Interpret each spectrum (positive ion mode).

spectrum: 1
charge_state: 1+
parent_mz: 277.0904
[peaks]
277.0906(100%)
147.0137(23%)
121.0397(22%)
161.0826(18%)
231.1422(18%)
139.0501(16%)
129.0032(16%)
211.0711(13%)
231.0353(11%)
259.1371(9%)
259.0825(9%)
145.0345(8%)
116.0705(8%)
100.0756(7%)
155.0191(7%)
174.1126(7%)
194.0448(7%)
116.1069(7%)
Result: The ion at 139.0501 would be the monomer if this is a proton-bound dimer. Fragments with one fitting formula: 139.0501 C6H7N2O2+, 116.0705 C5H10NO2+, 100.0756 C5H10NO+. RT 0.4 min.

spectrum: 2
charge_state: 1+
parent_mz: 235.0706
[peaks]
235.0714(100%) <C11H11N2O4+ (precursor)>
121.0396(47%) <C6H5N2O+ loss of C5H6O3>
207.0541(28%)
217.0610(25%) <C11H9N2O3+ loss of H2O>
163.0273(17%) <C8H5NO3+•>
119.0018(10%)
83.0493(9%) <C5H7O+ loss of C6H4N2O3>
110.0711(8%)
189.0431(7%)
87.0441(6%) <C4H7O2+ loss of C7H4N2O2>
217.0971(6%)
207.0332(5%)
98.0598(5%) <C5H8NO+ loss of C6H3NO3>
181.0383(4%)
100.9911(4%)
162.1021(4%)
98.9754(4%)
84.0445(4%) <C4H6NO+ loss of C7H5NO3>
Result: Best ion formula, uncertain: C11H11N2O4+. This scan alone may not settle the call. RT 0.4 min.

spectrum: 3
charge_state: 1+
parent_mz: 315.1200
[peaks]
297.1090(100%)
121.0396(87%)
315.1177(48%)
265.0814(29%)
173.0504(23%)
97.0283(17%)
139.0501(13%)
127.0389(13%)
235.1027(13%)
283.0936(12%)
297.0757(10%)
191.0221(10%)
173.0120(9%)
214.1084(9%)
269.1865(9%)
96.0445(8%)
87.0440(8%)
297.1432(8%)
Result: Neutral losses: H2O to 297.1090, CH4O to 283.0936. Candidate ion formulas, none certain: C14H15N6O3+, score 0.69. If right, neutral C14H14N6O3, [M+H]+. If C14H15N6O3+: main product ions: 297.1090 C14H13N6O2+, 283.0936 C13H11N6O2+, 214.1084 C11H12N5+, 139.0501 C6H7N2O2+, 127.0389 C6H7O3+, 121.0396 C6H5N2O+, 97.0283 C5H5O2+, 96.0445 C5H6NO+, 87.0440 C4H7O2+. RT 0.5 min.

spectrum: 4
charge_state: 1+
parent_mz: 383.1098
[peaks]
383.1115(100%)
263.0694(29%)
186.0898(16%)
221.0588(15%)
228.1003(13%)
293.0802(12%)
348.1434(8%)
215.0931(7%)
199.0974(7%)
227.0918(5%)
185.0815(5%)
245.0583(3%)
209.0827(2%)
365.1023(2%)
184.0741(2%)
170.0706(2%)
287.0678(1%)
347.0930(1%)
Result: Unknown. RT 0.6 min.

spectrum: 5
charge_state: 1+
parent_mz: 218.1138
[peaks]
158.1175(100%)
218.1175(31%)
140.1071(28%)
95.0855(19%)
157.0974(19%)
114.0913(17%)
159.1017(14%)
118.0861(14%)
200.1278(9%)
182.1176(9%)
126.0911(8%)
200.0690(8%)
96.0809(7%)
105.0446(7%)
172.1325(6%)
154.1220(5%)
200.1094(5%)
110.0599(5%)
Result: Candidate ion formulas, none certain: C8H16N3O4+, score 0.69. If right, neutral C8H15N3O4, [M+H]+. If C8H16N3O4+: fragments: 157.0974 C7H13N2O2+, 126.0911 C7H12NO+, 118.0861 C5H12NO2+, 114.0913 C6H12NO+, 110.0599 C6H8NO+, 105.0446 C6H5N2+, 96.0809 C6H10N+, 95.0855 C7H11+. RT 0.9 min.

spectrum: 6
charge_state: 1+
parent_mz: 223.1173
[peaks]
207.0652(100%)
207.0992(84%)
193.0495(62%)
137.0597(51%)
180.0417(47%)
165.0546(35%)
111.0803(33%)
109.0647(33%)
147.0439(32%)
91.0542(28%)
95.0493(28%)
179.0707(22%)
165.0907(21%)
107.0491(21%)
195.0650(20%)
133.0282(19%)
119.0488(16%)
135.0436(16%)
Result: Composition C9H19O6+; not identified further. This scan alone may not settle the call. Some main peaks are unassigned, so the spectrum may be mixed. RT 1.1 min.

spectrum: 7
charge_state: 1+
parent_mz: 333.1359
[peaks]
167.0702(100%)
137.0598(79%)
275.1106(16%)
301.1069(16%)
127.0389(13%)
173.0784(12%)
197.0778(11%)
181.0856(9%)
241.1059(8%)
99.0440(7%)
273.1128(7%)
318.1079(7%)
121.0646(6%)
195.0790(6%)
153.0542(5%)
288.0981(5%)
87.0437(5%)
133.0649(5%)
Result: The ion at 167.0702 would be the monomer if this is a proton-bound dimer. Fragments with one fitting formula: 153.0542 C8H9O3+, 137.0598 C8H9O2+, 127.0389 C6H7O3+, 121.0646 C8H9O+, 99.0440 C5H7O2+. RT 1.8 min.

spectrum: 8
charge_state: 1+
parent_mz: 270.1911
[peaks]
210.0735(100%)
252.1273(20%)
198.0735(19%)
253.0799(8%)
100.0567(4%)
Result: Best ion formula, uncertain: C11H28NO6+. This ion alone may not settle the call. RT 1.9 min.

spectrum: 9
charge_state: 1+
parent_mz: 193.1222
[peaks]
133.1011(100%) <C10H13+ loss of C2H4O2>
193.1222(61%) <C12H17O2+ (precursor)>
147.1167(35%) <C11H15+ loss of CH2O2>
105.0699(33%) <C8H9+ loss of C4H8O2>
175.1117(30%) <C12H15O+ loss of H2O>
119.0855(24%) <C9H11+ loss of C3H6O2>
165.1275(17%) <C11H17O+ loss of CO>
135.0804(17%) <C9H11O+ loss of C3H6O>
99.0440(13%) <C5H7O2+ loss of C7H10>
151.1118(13%) <C10H15O+ loss of C2H2O>
107.0855(12%) <C8H11+ loss of C4H6O2>
157.1012(11%) <C12H13+ loss of 2 H2O>
93.0699(11%) <C7H9+ loss of C5H8O2>
91.0541(10%) <C7H7+ loss of C5H10O2>
109.0647(9%) <C7H9O+ loss of C5H8O>
81.0700(8%) <C6H9+ loss of C6H8O2>
133.0650(8%) <C9H9O+ loss of C3H8O>
123.0805(7%) <C8H11O+ loss of C4H6O>
Result: [M+H-H2O]+ of C12H18O3; probably Jasmonic acid, CCC=CCC1C(=O)CCC1CC(=O)O or a near isomer. RT 2.7 min.
Candidates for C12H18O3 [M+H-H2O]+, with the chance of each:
- Jasmonic acid, CCC=CCC1C(=O)CCC1CC(=O)O (0.38)
- not listed (0.62)

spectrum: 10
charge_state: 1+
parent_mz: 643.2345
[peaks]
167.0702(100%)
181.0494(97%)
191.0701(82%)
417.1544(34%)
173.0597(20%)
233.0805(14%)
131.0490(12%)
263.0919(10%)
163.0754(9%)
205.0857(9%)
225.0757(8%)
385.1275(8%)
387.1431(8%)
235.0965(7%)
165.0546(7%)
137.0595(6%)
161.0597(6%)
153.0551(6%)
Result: Fragments with one fitting formula: 153.0551 C8H9O3+. Candidate ion formulas, none certain: C28H39N2O15+, score 0.39. RT 4.0 min.

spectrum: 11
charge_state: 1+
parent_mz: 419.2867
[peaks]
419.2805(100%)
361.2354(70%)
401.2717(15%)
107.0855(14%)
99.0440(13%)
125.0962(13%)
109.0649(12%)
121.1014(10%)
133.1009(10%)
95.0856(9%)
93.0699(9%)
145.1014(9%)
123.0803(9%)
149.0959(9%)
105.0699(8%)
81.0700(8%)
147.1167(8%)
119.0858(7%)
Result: Fragments with one fitting formula: 149.0959 C10H13O+, 147.1167 C11H15+, 145.1014 C11H13+, 133.1009 C10H13+, 125.0962 C8H13O+, 123.0803 C8H11O+, 121.1014 C9H13+, 119.0858 C9H11+, 109.0649 C7H9O+, 107.0855 C8H11+, 105.0699 C8H9+, 99.0440 C5H7O2+, 95.0856 C7H11+, 93.0699 C7H9+, 81.0700 C6H9+. RT 4.5 min.

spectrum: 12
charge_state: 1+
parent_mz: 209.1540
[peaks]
95.0491(100%) <C6H7O+ loss of C7H14O>
151.1117(84%) <C10H15O+ loss of C3H6O>
149.0598(27%)
99.0440(23%) <C5H7O2+ loss of C8H14>
121.0648(23%) <C8H9O+ loss of C5H12O>
209.1535(22%) <C13H21O2+ (precursor)>
123.0803(19%) <C8H11O+ loss of C5H10O>
93.0699(18%) <C7H9+ loss of C6H12O2>
177.0546(16%)
107.0855(16%) <C8H11+ loss of C5H10O2>
191.1430(14%) <C13H19O+ loss of H2O>
106.0413(14%) <C7H6O+•>
133.1011(12%) <C10H13+ loss of C3H8O2>
95.0855(12%) <C7H11+ loss of C6H10O2>
121.1011(11%) <C9H13+ loss of C4H8O2>
109.0648(10%) <C7H9O+ loss of C6H12O>
125.0597(10%) <C7H9O2+ loss of C6H12>
149.0962(10%) <C10H13O+ loss of C3H8O>
Result: Likely formula C13H20O2 ([M+H]+, ion C13H21O2+). RT 4.5 min.

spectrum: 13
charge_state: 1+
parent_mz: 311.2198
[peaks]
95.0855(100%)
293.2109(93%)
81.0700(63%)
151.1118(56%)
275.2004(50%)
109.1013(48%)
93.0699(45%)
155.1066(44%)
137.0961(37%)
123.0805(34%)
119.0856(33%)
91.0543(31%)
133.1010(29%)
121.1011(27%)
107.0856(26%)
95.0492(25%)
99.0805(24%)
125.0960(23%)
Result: Best ion formula, uncertain: C21H28NO+. What was isolated is the M+1 isotope of that ion. RT 5.4 min.

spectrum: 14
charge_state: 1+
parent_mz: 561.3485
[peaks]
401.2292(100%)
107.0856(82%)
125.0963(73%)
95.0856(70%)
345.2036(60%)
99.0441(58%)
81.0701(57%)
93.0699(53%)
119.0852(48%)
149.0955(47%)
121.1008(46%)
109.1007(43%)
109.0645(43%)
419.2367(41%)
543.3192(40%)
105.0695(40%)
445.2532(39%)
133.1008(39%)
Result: Fragments with one fitting formula: 133.1008 C10H13+, 125.0963 C8H13O+, 121.1008 C9H13+, 119.0852 C9H11+, 109.1007 C8H13+, 109.0645 C7H9O+, 107.0856 C8H11+, 105.0695 C8H9+, 99.0441 C5H7O2+, 95.0856 C7H11+, 93.0699 C7H9+, 81.0701 C6H9+. RT 5.5 min.

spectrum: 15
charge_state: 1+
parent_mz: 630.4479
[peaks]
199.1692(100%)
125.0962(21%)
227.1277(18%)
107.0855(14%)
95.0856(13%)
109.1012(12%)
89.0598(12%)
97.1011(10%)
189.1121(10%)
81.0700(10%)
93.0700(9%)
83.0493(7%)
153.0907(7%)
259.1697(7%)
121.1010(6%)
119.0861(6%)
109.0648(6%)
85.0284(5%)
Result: Fragments with one fitting formula: 125.0962 C8H13O+, 121.1010 C9H13+, 109.1012 C8H13+, 109.0648 C7H9O+, 107.0855 C8H11+, 97.1011 C7H13+, 95.0856 C7H11+, 93.0700 C7H9+, 89.0598 C4H9O2+, 85.0284 C4H5O2+, 83.0493 C5H7O+, 81.0700 C6H9+. Candidate ion formulas, none certain: C36H60N3O6+, score 0.44. RT 5.6 min.

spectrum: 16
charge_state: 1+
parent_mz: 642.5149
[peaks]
89.0597(100%) <C4H9O2+>
85.1012(46%) <C6H13+>
257.2474(17%) <C16H33O2+>
117.0909(17%) <C6H13O2+>
133.0858(14%) <C6H13O3+>
87.0441(12%) <C4H7O2+>
177.1120(10%) <C8H17O4+>
97.1011(9%) <C7H13+>
301.2736(7%) <C18H37O3+>
99.1167(6%) <C7H15+>
111.1168(6%) <C8H15+>
131.1066(5%) <C7H15O2+>
83.0856(4%) <C6H11+>
Result: Likely formula C33H68O10 ([M+NH4]+, ion C33H72NO10+). RT 7.2 min.
Candidates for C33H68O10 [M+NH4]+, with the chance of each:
- CCCCCCCCCCCCOCCOCCOCCOCCOCCOCCOCCOCCOCCOC(C)C (0.17)
- not listed (0.83)

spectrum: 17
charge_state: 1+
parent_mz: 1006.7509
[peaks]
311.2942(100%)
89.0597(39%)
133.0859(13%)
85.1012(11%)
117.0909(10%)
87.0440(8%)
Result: Fragments with one fitting formula: 133.0859 C6H13O3+, 117.0909 C6H13O2+, 89.0597 C4H9O2+, 87.0440 C4H7O2+, 85.1012 C6H13+. Commonly read as 89.0597 (polyethylene glycol unit), though other structures fit. RT 7.9 min.

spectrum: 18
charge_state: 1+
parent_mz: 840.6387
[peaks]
227.2004(100%) <C14H27O2+>
171.1377(12%) <C10H19O2+>
283.2630(10%) <C18H35O2+>
255.2318(6%) <C16H31O2+>
528.9059(5%)
790.0036(5%)
95.0854(5%) <C7H11+>
293.2281(5%)
292.7150(5%)
472.7612(4%)
336.0516(4%)
559.8869(4%)
Result: Likely formula C44H86O13 ([M+NH4]+, ion C44H90NO13+). RT 8.7 min.
Candidates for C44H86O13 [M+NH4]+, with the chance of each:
- CCCCCCCCCCCC(=O)OCCOCCOCCOCCOCCOCCOCCOCCOCCOCCOC(=O)CCCCCCCCCCC (0.45)
- CCCCCCCCCCCCCCCC(=O)OCCOCCOCCOCCOCCOCCOCCOCCOCCOCCOC(=O)CCCCCCC (0.08)
- CCCCCCCCCCCCCC(=O)OCCOCCOCCOCCOCCOCCOCCOCCOCCOCCOC(=O)CCCCCCCCC (in silico) (0.04)
- CCCCCCCCCCCCCCCC(=O)OCCOCCOCCOCCOCCOCCOCCOCCOCCOCCOC(=O)C(CC)CCCC (0.03)
- not listed (0.40)

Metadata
Organism listed for the study: Homo sapiens
Instrument: Q Exactive
Setting: house
Material: surface swab
Extract: ethanol
Data set: Homechem LCMS data
